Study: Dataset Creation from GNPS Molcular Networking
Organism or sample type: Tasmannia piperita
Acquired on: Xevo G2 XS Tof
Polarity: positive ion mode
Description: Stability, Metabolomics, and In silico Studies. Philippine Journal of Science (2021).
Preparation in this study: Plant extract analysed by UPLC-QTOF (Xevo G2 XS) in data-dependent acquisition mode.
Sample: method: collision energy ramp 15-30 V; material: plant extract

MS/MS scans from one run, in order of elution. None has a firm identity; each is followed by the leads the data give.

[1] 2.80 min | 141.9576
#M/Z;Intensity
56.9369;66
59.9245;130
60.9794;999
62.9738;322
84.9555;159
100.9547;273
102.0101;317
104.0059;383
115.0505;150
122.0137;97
Reads as inorganic or metal-containing ion. Estimated probability 0.80.

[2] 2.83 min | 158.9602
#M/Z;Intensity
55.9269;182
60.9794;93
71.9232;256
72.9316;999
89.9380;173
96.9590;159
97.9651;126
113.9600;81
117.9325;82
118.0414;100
Reads as inorganic or metal-containing ion. Estimated probability 0.80.

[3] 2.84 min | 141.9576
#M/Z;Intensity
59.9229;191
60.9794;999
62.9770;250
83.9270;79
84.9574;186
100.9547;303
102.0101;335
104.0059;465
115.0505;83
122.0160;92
Reads as inorganic or metal-containing ion. Estimated probability 0.80.

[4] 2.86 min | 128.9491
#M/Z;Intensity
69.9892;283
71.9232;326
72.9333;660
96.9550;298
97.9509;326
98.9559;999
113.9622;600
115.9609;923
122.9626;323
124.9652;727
Not annotated.

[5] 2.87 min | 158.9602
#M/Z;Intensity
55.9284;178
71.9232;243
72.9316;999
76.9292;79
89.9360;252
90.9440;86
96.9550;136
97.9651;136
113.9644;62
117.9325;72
Reads as inorganic or metal-containing ion. Estimated probability 0.80.

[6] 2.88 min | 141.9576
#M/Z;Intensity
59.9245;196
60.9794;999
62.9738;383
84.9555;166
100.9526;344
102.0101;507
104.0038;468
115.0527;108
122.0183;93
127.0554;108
Reads as inorganic or metal-containing ion. Estimated probability 0.80.

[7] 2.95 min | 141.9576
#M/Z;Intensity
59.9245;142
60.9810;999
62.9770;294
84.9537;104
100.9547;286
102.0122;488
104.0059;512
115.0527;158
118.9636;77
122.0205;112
Reads as inorganic or metal-containing ion. Estimated probability 0.80.

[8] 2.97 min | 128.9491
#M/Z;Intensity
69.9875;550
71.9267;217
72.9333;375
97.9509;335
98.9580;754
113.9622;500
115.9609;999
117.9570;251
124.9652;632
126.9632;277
Reads as inorganic or metal-containing ion. Estimated probability 0.80.

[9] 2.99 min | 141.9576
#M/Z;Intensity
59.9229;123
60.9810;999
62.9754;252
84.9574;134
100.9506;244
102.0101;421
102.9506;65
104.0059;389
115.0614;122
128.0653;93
Reads as inorganic or metal-containing ion. A better scan would help confirm this. Estimated probability 0.78.

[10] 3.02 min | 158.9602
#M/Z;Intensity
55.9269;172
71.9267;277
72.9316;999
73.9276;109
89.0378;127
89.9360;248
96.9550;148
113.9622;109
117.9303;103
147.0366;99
Reads as inorganic or metal-containing ion. A better scan would help confirm this. Estimated probability 0.78.

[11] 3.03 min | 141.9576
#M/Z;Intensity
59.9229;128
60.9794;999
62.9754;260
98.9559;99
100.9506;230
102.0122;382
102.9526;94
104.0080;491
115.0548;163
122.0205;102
Reads as inorganic or metal-containing ion. A better scan would help confirm this. Estimated probability 0.78.

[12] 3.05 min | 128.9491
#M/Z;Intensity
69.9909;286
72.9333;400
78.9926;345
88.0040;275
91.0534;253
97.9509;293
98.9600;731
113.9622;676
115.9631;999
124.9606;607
Reads as inorganic or metal-containing ion. Estimated probability 0.80.

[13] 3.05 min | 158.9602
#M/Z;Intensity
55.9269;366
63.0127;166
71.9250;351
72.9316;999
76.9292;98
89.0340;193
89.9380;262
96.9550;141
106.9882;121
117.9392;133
Reads as inorganic or metal-containing ion. A better scan would help confirm this. Estimated probability 0.78.

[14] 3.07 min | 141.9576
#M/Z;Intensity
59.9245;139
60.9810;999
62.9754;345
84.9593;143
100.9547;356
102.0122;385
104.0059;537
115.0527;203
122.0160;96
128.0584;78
Reads as inorganic or metal-containing ion. A better scan would help confirm this. Estimated probability 0.78.

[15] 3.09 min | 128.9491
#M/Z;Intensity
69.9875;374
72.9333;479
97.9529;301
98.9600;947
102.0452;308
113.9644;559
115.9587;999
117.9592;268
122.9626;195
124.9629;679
Reads as inorganic or metal-containing ion. Estimated probability 0.80.

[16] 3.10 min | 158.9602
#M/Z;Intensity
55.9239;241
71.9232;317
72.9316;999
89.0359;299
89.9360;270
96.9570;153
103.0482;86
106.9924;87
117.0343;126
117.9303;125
Not annotated.

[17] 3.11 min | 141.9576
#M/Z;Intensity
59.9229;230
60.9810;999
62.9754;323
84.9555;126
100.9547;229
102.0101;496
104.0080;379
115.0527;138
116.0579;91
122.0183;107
Reads as inorganic or metal-containing ion. A better scan would help confirm this. Estimated probability 0.78.

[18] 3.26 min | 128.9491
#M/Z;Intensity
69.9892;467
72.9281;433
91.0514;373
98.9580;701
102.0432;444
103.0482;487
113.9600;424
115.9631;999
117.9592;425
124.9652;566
No confident match or formula.

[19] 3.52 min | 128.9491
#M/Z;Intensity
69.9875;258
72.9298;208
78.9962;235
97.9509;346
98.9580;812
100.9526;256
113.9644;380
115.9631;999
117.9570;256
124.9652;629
Reads as inorganic or metal-containing ion. Estimated probability 0.80.

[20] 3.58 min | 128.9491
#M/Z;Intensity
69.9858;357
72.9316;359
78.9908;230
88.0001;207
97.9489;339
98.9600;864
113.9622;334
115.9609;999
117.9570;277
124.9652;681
Reads as inorganic or metal-containing ion. Estimated probability 0.80.

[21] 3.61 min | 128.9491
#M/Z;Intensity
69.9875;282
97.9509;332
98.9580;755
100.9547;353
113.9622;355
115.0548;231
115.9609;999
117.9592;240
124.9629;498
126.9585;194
Reads as inorganic or metal-containing ion. Estimated probability 0.80.

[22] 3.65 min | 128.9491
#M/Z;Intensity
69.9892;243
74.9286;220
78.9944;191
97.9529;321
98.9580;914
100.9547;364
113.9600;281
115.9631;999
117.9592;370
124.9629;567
Reads as inorganic or metal-containing ion. Estimated probability 0.80.

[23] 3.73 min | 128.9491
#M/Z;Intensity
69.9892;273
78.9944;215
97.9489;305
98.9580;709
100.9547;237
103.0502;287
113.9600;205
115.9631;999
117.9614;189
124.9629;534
Reads as inorganic or metal-containing ion. Estimated probability 0.80.

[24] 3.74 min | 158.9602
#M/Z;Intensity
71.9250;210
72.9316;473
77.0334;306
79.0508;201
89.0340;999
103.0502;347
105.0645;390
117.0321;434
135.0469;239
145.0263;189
No confident match or formula.

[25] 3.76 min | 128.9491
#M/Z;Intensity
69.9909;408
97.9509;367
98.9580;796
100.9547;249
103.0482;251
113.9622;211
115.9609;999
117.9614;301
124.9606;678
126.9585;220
Reads as inorganic or metal-containing ion. Estimated probability 0.80.

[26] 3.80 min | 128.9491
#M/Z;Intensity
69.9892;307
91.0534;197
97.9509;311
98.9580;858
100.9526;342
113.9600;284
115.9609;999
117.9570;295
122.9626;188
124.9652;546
Reads as inorganic or metal-containing ion. Estimated probability 0.80.

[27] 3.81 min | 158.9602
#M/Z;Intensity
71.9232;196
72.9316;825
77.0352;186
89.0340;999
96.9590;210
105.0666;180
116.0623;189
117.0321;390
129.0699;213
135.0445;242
Unknown.

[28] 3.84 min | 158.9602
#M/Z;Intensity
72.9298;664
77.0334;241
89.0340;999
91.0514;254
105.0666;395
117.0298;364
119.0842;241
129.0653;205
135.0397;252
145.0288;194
No confident match or formula.

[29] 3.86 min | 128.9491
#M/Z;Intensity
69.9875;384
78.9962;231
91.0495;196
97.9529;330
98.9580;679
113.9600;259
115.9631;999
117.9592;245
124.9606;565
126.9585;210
Reads as inorganic or metal-containing ion. Estimated probability 0.80.

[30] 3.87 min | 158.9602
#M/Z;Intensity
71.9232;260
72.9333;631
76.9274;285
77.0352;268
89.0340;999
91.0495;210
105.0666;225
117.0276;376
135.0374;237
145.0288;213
Unassigned.

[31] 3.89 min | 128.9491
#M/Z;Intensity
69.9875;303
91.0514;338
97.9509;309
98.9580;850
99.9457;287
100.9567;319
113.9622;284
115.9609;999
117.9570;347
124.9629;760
Reads as inorganic or metal-containing ion. Estimated probability 0.80.

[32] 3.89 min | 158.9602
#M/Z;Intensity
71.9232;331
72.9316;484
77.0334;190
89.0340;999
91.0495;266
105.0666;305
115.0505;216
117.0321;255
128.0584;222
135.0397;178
No confident match or formula.

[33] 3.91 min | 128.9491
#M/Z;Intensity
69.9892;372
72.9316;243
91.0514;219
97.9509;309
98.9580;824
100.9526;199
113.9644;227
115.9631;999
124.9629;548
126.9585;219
Reads as inorganic or metal-containing ion. Estimated probability 0.80.

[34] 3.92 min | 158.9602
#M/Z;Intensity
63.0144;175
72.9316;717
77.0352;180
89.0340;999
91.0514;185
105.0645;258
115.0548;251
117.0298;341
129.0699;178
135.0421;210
Unknown.
